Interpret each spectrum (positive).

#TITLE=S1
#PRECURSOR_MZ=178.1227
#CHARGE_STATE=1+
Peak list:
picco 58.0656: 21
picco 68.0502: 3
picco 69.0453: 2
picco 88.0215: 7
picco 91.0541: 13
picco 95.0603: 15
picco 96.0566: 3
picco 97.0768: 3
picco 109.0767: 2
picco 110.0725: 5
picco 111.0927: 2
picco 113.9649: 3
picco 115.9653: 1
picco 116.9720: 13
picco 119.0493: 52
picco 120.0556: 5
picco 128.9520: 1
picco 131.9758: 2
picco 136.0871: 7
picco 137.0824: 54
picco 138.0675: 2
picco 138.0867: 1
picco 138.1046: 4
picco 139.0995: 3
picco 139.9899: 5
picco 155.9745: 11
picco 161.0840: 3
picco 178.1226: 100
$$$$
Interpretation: Composition C11H16NO+; not identified further. Observed at 5.6 min.

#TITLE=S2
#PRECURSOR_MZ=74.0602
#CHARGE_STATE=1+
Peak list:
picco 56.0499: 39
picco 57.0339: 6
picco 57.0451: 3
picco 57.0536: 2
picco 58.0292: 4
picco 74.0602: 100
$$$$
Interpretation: C3H8NO+; most likely C3H7NO as [M+H]+. No structure assigned. Observed at 5.6 min.
Assigned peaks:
- 74.0602: C3H8NO+ precursor
- 58.0292: C2H4NO+ (CH4 lost)
- 57.0339: C3H5O+ (NH3 lost)
- 56.0499: C3H6N+ (H2O lost)
Possible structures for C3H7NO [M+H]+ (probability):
- Aminoacetone, CC(=O)CN, p=0.42
- Acetone oxime, CC(C)=NO, p=0.06
- N-Methylacetamide, CNC(C)=O, p=0.03
- 3-Aminopropanal, NCCC=O, p=0.03
- other, p=0.46

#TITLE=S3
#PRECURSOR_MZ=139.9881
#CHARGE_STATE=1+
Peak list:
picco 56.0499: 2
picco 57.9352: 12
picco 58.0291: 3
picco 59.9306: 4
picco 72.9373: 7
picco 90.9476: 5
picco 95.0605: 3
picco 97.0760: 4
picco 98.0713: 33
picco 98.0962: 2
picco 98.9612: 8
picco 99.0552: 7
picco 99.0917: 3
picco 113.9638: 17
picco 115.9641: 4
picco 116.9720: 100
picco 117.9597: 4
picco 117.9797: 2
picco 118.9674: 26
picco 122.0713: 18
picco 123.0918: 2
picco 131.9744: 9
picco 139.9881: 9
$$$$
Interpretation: Likely inorganic or metal-containing ion. Observed at 5.6 min.

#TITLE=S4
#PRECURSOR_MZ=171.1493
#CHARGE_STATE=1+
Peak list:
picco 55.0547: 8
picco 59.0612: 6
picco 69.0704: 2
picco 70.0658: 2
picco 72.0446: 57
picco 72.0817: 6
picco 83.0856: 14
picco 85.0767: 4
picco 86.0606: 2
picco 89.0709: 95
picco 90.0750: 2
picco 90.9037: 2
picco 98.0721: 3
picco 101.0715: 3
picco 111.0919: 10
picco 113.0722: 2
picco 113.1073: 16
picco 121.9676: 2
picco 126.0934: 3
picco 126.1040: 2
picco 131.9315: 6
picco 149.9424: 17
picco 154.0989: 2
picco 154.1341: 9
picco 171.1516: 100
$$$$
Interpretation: Formula candidates: C9H19N2O+ 0.43. Low-mass fragments fit 113.1073 C6H13N2+, 111.0919 C6H11N2+, 89.0709 C3H9N2O+, 83.0856 C6H11+, 72.0817 C4H10N+, 72.0446 C3H6NO+, 59.0612 C2H7N2+, 55.0547 C4H7+. Observed at 5.7 min.

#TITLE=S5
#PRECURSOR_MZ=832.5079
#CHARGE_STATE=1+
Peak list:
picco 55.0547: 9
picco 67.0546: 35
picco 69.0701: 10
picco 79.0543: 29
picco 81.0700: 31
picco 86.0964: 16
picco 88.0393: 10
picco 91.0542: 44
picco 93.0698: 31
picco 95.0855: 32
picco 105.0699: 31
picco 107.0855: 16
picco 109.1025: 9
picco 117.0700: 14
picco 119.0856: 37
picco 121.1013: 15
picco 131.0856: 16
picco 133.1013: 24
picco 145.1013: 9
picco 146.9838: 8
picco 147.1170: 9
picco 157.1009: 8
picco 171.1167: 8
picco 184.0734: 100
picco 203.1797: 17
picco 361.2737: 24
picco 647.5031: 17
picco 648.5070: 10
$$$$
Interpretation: Probably PS 40:8, C46H74NO10P, as [M+H]+. Observed at 5.7 min.
Assigned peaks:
- 361.2737: C23H37O3+
- 203.1797: C15H23+
- 184.0734: C5H15NO4P+
- 171.1167: C13H15+
- 157.1009: C12H13+
- 147.1170: C11H15+
- 146.9838: C4H4O4P+
- 145.1013: C11H13+
- 133.1013: C10H13+
- 131.0856: C10H11+
- 121.1013: C9H13+
- 119.0856: C9H11+
- 117.0700: C9H9+
- 107.0855: C8H11+
- 105.0699: C8H9+
- 95.0855: C7H11+
- 93.0698: C7H9+
- 91.0542: C7H7+
- 88.0393: C3H6NO2+
- 86.0964: C5H12N+
- 81.0700: C6H9+
- 79.0543: C6H7+
- 69.0701: C5H9+
- 67.0546: C5H7+
- 55.0547: C4H7+

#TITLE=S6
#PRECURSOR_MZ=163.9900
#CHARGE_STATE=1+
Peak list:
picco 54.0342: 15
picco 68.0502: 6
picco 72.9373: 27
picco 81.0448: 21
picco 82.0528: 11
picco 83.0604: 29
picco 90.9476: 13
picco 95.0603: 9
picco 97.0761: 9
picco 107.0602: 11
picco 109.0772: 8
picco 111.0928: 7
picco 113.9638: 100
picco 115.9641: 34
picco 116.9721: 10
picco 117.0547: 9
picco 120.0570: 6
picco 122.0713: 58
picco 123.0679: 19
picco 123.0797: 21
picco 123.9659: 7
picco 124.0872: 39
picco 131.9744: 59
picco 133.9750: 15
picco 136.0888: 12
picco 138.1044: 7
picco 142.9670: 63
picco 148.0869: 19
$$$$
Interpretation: Reads as iron adduct ion (FeC5H6N3+). A better scan would help confirm this. Observed at 5.7 min.

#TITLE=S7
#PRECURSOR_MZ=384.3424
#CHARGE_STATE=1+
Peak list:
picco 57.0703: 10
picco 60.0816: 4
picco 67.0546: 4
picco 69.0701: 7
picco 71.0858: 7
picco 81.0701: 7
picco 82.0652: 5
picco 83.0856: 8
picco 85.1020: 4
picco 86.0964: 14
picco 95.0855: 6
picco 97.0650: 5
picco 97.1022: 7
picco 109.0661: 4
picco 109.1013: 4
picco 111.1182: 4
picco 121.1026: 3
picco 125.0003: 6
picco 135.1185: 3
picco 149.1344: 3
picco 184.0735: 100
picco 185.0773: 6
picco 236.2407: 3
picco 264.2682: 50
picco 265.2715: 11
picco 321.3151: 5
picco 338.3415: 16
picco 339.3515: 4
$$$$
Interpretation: Low-mass fragments fit 97.1022 C7H13+, 95.0855 C7H11+, 86.0964 C5H12N+, 83.0856 C6H11+, 81.0701 C6H9+, 71.0858 C5H11+, 69.0701 C5H9+, 57.0703 C4H9+. Observed at 5.7 min.

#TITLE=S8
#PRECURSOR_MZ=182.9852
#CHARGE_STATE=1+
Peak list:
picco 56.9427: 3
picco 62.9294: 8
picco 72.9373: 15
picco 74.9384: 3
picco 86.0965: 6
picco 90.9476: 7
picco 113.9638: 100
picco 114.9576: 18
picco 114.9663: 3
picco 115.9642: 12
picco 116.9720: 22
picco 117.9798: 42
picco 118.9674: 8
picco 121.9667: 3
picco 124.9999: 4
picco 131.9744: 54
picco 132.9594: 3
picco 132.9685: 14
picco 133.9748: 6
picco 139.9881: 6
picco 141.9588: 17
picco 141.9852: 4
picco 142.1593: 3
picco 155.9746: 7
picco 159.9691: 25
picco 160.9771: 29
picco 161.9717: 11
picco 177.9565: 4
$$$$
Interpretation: Likely inorganic or metal-containing ion. Observed at 5.8 min.

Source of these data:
Instrument: Q-Exactive
Study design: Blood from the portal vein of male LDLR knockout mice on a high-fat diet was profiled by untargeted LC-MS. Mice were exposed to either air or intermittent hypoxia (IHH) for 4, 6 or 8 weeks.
Sample: method: C18 reversed-phase, positive mode, Q-Exactive; run type: blank
Project: Mouse Blood Metabolites
Repository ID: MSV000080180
